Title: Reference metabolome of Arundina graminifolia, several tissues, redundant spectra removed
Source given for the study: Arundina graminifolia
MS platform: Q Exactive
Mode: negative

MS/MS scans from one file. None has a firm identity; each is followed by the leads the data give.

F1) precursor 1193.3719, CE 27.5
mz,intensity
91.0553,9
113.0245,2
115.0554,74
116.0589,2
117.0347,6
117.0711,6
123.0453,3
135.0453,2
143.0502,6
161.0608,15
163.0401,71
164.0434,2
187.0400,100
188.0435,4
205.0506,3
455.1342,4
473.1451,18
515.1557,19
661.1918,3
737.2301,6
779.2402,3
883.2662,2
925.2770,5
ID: Small ions: 143.0502 C10H7O-, 117.0711 C9H9-, 115.0554 C9H7-, 91.0553 C7H7-.

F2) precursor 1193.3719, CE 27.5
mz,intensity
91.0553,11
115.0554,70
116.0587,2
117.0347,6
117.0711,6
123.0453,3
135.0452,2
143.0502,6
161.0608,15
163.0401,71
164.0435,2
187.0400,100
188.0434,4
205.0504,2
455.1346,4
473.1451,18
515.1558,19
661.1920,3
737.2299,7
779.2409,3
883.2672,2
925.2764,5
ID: Small ions: 143.0502 C10H7O-, 117.0711 C9H9-, 115.0554 C9H7-, 91.0553 C7H7-.

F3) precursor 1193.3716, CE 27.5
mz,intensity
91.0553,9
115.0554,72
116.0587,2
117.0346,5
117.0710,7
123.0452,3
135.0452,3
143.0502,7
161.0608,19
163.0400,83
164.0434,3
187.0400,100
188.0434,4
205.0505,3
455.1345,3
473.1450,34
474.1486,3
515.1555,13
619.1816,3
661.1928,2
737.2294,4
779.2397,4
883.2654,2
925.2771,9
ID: Small ions: 143.0502 C10H7O-, 117.0710 C9H9-, 115.0554 C9H7-, 91.0553 C7H7-.

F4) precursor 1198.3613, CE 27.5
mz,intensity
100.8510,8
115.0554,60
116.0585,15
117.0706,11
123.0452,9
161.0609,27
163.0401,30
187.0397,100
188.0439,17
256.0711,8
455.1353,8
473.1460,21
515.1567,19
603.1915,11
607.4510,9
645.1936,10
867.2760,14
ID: Small ions: 123.0452 C7H7O2-, 115.0554 C9H7-.

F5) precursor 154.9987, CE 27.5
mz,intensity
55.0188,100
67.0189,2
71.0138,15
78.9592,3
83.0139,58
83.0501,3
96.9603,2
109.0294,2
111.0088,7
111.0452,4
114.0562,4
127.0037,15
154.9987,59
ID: Best ion formula, uncertain: C6H3O5-. The call may need more than this one scan. Estimated probability 0.71.
Fragment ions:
  154.9987 C6H3O5- precursor
  127.0037 C5H3O4- loss of CO
  111.0088 C5H3O3- loss of CO2
  83.0139 C4H3O2- loss of C2O3
  71.0138 C3H3O2- loss of C3O3
  55.0188 C3H3O- loss of C3O4

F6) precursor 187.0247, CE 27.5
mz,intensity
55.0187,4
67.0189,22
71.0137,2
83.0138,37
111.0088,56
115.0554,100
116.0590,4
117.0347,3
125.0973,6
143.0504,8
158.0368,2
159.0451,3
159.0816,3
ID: Likely formula C7H8O6 ([M-H]-, ion C7H7O6-). Estimated probability 0.84.
Fragment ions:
  111.0088 C5H3O3- loss of C2H4O3
  83.0138 C4H3O2-
  67.0189 C4H3O-
  55.0187 C3H3O-

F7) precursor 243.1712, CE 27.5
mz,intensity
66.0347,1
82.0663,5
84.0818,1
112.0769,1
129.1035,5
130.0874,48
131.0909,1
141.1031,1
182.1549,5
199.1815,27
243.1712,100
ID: Likely formula C12H24N2O3 ([M-H]-, ion C12H23N2O3-). Likely class: Carboxylic acids and derivatives. Estimated probability 0.99.
Fragment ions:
  243.1712 C12H23N2O3- precursor
  199.1815 C11H23N2O- loss of CO2
  182.1549 C11H20NO- loss of CH3NO2
  130.0874 C6H12NO2-
  129.1035 C6H13N2O-
  82.0663 C5H8N-
Structure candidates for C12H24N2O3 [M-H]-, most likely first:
  Leucylleucine, CC(C)CC(N)C(=O)NC(CC(C)C)C(=O)O, p=30%
  H-Leu-Ile-OH, CCC(C)C(NC(=O)C(N)CC(C)C)C(=O)O, p=13%
  H-Ile-Leu-OH, CCC(C)C(N)C(=O)NC(CC(C)C)C(=O)O, p=5%
  Isoleucylisoleucine, CCC(C)C(N)C(=O)NC(C(=O)O)C(C)CC, p=4%
  not listed, p=48%

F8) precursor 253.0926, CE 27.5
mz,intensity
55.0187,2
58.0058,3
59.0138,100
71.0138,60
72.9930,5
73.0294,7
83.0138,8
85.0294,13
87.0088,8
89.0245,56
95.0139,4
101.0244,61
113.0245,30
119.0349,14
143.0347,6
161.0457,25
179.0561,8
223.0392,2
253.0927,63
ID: Tentatively OCC(O)COC1OC(CO)C(O)C(O)C1O or a related isomer (C9H18O8, [M-H]-). Estimated probability 0.60.
Fragment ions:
  253.0927 C9H17O8- precursor
  179.0561 C6H11O6- loss of C3H6O2
  161.0457 C6H9O5- loss of C3H8O3
  143.0347 C6H7O4-
  119.0349 C4H7O4-
  113.0245 C5H5O3-
  101.0244 C4H5O3-
  95.0139 C5H3O2-
  89.0245 C3H5O3-
  87.0088 C3H3O3-
  85.0294 C4H5O2-
  83.0138 C4H3O2-
  73.0294 C3H5O2-
  72.9930 C2HO3-
  71.0138 C3H3O2-
  59.0138 C2H3O2-
Structure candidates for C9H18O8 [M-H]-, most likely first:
  OCC(O)COC1OC(CO)C(O)C(O)C1O, p=60%
  2-(alpha-galactosyl)glycerol, OCC(CO)OC1OC(CO)C(O)C(O)C1O, p=14%
  OCC(CO)OC1(O)COC(CO)C(O)C1O, p=3%
  not listed, p=23%

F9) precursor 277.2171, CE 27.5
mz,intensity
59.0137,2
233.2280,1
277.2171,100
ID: Likely formula C18H30O2 ([M-H]-, ion C18H29O2-). Estimated probability 0.99.
Fragment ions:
  277.2171 C18H29O2- precursor
  233.2280 C17H29- loss of CO2
  59.0137 C2H3O2-

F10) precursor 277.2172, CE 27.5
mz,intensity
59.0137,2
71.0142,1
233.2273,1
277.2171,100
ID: Likely formula C18H30O2 ([M-H]-, ion C18H29O2-). Estimated probability 0.98.
Fragment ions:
  277.2171 C18H29O2- precursor
  233.2273 C17H29- loss of CO2
  71.0142 C3H3O2-
  59.0137 C2H3O2-

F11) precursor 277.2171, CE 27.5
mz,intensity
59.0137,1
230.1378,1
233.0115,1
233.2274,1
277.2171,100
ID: Likely formula C18H30O2 ([M-H]-, ion C18H29O2-). Estimated probability 0.87.
Fragment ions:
  277.2171 C18H29O2- precursor
  233.2274 C17H29- loss of CO2
  59.0137 C2H3O2-

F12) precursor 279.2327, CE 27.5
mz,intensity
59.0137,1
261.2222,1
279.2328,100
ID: Likely the lipid FA 18:2 (C18H32O2, [M-H]-). Estimated probability 0.81.
Fragment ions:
  279.2328 C18H31O2- precursor
  261.2222 C18H29O- loss of H2O
  59.0137 C2H3O2-

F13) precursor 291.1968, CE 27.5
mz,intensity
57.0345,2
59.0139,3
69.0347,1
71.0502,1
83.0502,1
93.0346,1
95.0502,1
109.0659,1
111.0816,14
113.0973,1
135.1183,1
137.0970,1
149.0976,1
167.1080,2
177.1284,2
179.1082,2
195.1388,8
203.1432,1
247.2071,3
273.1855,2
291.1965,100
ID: Likely formula C18H28O3 ([M-H]-, ion C18H27O3-). Likely class: Fatty Acyls. Estimated probability 0.99.
Fragment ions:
  291.1965 C18H27O3- precursor
  247.2071 C17H27O- loss of CO2
  195.1388 C12H19O2- loss of C6H8O
  179.1082 C11H15O2-
  177.1284 C12H17O-
  167.1080 C10H15O2-
  149.0976 C10H13O-
  137.0970 C9H13O-
  135.1183 C10H15-
  113.0973 C7H13O-
  111.0816 C7H11O-
  109.0659 C7H9O-
  95.0502 C6H7O-
  83.0502 C5H7O-
  71.0502 C4H7O-
  69.0347 C4H5O-
  59.0139 C2H3O2-
  57.0345 C3H5O-

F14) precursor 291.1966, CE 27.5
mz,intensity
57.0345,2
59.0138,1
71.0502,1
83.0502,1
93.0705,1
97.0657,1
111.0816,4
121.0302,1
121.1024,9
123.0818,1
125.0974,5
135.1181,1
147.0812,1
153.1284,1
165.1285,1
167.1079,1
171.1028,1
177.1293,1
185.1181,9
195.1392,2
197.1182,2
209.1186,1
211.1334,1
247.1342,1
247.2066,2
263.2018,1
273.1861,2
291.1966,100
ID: Likely the lipid FA 18:4;O (C18H28O3, [M-H]-). Estimated probability 0.79.
Fragment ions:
  291.1966 C18H27O3- precursor
  273.1861 C18H25O2- loss of H2O
  263.2018 C17H27O2- loss of CO
  247.2066 C17H27O- loss of CO2
  247.1342 C15H19O3- loss of C3H8
  209.1186 C12H17O3- loss of C6H10
  197.1182 C11H17O3- loss of C7H10
  195.1392 C12H19O2- loss of C6H8O
  185.1181 C10H17O3-
  177.1293 C12H17O-
  171.1028 C9H15O3-
  167.1079 C10H15O2-
  165.1285 C11H17O-
  153.1284 C10H17O-
  147.0812 C10H11O-
  135.1181 C10H15-
  125.0974 C8H13O-
  123.0818 C8H11O-
  121.1024 C9H13-
  121.0302 C7H5O2-
  111.0816 C7H11O-
  97.0657 C6H9O-
  93.0705 C7H9-
  83.0502 C5H7O-
  71.0502 C4H7O-
  59.0138 C2H3O2-
  57.0345 C3H5O-

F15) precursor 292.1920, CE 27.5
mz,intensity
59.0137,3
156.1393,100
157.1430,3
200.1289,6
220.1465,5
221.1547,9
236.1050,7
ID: Likely Nonivamide, CCCCCCCCC(=O)NCc1ccc(O)c(OC)c1 (C17H27NO3, [M-H]-). Likely class: Phenols. Estimated probability 0.74.
Fragment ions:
  221.1547 C14H21O2- loss of C3H5NO
  200.1289 C10H18NO3- loss of C7H8
  156.1393 C9H18NO- (*NC(=O)CCCCCCCC)
Structure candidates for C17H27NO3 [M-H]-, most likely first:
  Nonivamide, CCCCCCCCC(=O)NCc1ccc(O)c(OC)c1, p=74%
  Nordihydrocapsaicin, COc1cc(CNC(=O)CCCCCC(C)C)ccc1O, p=16%
  not listed, p=10%
